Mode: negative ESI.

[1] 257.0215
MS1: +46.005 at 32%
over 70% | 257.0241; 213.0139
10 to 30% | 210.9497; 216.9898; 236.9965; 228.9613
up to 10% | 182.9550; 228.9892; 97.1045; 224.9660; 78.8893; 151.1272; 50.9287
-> Likely nickel adduct ion: NiC6H16N2O3Cl-. A better scan would help confirm this. Retention time: 5.1 min.

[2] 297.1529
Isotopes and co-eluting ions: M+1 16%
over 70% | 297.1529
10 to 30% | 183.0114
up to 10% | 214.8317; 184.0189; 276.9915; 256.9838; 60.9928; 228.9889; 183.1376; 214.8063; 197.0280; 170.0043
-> Tentative composition C16H25O3S-. Retention time: 4.8 min.

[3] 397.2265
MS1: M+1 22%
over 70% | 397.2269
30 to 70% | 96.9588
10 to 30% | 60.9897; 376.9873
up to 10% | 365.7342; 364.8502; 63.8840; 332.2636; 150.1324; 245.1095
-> Tentative composition C18H37O7S-. This ion alone may not settle the call. Retention time: 6.0 min.

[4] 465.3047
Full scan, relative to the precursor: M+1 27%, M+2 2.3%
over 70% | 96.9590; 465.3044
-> The ion is C27H45O4S-. A better scan would help confirm this. Retention time: 6.1 min.

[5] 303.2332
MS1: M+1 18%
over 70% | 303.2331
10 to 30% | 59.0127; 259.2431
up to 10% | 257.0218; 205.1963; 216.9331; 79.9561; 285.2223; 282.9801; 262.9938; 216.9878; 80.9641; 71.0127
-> The ion is C20H31O2-. A better scan would help confirm this. Retention time: 4.8 min.

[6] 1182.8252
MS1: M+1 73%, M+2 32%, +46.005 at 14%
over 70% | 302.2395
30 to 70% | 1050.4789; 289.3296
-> Tentative composition C62H108N11O11-. This ion alone may not settle the call. Some main peaks are unassigned, so the spectrum may be mixed. Retention time: 4.9 min.

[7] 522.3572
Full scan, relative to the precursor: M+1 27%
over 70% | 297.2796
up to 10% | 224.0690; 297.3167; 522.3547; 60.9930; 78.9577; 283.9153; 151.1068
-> The ion is C26H53NO7P-. Retention time: 5.5 min.

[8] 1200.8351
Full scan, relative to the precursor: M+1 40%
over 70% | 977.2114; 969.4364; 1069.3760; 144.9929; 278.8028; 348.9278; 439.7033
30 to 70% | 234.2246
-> Tentative composition C62H110N11O12-. Some main peaks are unassigned, so the spectrum may be mixed. Retention time: 5.5 min.

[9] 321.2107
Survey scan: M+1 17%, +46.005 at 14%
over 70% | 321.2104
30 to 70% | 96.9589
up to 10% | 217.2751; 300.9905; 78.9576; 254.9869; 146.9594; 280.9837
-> Likely formula C16H34O4S ([M-H]-, ion C16H33O4S-). Retention time: 4.8 min.

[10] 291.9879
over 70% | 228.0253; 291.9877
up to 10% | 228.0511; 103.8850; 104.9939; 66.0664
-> Tentative composition C8H4F6NO2S-. Retention time: 5.7 min.
Peak assignments: m/z 228.0253 C8H4F6N- loss of O2S; m/z 291.9877 precursor
Ranked candidates for C8H5F6NO2S [M-H]-: 3,5-bis(trifluoromethyl)benzenesulfonamide, NS(=O)(=O)c1cc(C(F)(F)F)cc(C(F)(F)F)c1, p=0.12; none of these, p=0.88

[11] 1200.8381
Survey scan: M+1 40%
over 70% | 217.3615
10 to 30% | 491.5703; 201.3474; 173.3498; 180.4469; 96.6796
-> Tentative composition C62H110N11O12-. A better scan would help confirm this. Some main peaks are unassigned, so the spectrum may be mixed. Retention time: 5.7 min.

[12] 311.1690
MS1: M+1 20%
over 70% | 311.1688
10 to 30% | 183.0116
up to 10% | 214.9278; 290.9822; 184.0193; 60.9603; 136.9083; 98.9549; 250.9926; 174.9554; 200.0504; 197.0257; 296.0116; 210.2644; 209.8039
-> Likely formula C17H28O3S ([M-H]-, ion C17H27O3S-). Retention time: 6.0 min.

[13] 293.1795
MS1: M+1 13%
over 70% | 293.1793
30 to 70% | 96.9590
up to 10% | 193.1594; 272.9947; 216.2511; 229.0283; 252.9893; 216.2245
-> Likely formula C14H30O4S ([M-H]-, ion C14H29O4S-). Retention time: 6.0 min.

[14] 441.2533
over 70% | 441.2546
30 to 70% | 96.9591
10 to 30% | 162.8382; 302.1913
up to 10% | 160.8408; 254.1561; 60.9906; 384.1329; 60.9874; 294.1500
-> Tentative composition C20H41O8S-. This ion alone may not settle the call. The spectrum may be mixed. Retention time: 5.0 min.

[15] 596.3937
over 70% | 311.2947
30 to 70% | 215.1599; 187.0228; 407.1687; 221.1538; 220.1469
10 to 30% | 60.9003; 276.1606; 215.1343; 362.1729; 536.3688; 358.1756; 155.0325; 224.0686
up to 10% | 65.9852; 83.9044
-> Tentative composition C29H59NO9P-. The spectrum may be mixed. Retention time: 6.0 min.

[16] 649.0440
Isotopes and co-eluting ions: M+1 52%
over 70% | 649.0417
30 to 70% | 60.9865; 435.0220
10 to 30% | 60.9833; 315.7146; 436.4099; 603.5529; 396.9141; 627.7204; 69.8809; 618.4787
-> Reads as inorganic or metal-containing ion. Retention time: 5.2 min.

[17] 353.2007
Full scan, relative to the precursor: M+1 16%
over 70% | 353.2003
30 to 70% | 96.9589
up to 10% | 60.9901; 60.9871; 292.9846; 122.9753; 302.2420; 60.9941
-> The ion is C16H33O6S-. This ion alone may not settle the call. Retention time: 6.0 min.

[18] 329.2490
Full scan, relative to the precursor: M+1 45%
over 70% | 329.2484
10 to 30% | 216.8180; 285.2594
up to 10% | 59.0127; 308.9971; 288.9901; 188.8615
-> Tentative composition C22H33O2-. Retention time: 4.8 min.

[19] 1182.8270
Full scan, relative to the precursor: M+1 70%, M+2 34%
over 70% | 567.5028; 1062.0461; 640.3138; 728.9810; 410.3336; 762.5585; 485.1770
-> Tentative composition C62H108N11O11-. This ion alone may not settle the call. Some main peaks are unassigned, so the spectrum may be mixed. Retention time: 5.1 min.

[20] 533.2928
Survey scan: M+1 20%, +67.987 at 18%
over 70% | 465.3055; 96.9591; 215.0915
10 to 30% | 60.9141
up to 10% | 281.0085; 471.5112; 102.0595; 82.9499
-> Tentative composition C28H46NaO6S-. This ion alone may not settle the call. Retention time: 6.1 min.

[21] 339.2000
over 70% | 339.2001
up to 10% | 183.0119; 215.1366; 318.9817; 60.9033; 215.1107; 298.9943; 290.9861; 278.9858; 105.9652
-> Tentative composition C19H31O3S-. A better scan would help confirm this. Retention time: 5.9 min.

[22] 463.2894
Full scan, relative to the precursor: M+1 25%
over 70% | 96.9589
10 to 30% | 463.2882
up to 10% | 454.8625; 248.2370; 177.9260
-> Tentative composition C27H43O4S-. Retention time: 5.7 min.

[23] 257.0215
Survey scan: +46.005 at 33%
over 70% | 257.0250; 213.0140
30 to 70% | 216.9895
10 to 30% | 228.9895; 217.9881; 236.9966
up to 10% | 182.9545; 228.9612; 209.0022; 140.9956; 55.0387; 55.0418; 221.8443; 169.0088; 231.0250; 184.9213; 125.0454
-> Likely nickel adduct ion: NiC6H16N2O3Cl-. A better scan would help confirm this. Retention time: 6.1 min.

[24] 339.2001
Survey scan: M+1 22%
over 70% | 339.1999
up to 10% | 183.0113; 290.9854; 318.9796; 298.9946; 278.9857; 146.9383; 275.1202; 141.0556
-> Likely formula C19H32O3S ([M-H]-, ion C19H31O3S-). Retention time: 6.3 min.

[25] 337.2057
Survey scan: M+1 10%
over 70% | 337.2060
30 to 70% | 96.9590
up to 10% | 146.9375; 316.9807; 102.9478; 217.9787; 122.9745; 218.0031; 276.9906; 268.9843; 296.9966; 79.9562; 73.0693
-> Likely formula C16H34O5S ([M-H]-, ion C16H33O5S-). Retention time: 4.7 min.

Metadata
Organism or sample type: Mus musculus
MS platform: Thermo Q Exactive HF-X Orbitrap
Method: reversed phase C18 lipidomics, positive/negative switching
Material: liver
Extract: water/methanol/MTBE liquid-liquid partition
Strain: C57BL/6J
Genotype: wild type
This injection: experimental factor(s): p53 +/+
Dataset: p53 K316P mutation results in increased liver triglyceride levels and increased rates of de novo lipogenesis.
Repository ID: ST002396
